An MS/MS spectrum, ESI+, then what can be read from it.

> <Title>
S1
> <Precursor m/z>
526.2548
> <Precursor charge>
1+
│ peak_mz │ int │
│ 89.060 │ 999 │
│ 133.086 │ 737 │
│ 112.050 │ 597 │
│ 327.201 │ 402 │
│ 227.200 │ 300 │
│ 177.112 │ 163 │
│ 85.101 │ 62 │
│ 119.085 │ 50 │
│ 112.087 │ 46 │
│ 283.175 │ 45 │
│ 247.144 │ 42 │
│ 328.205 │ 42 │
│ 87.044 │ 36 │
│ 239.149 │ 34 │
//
Small ions: 133.086 C6H13O3+, 119.085 C9H11+, 112.050 C4H6N3O+, 89.060 C4H9O2+, 85.101 C6H13+. Elutes at 32 s.

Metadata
Organism or sample type: Homo sapiens
MS platform: Q Exactive
Study design: Sputum methanol extracts from cystic fibrosis patients treated with tobramycin were analysed by HILIC LC-MS/MS to detect tobramycin and its metabolites. Some patients had Aspergillus reads in oxygen experiments and others did not. Each patient has five replicate injections.
Sample: method: HILIC positive DDA Q Exactive; clinical group: cystic fibrosis; material: sputum; treatment: tobramycin; extract: methanol, then water/methanol 4:1; aspergillus reads: present
Data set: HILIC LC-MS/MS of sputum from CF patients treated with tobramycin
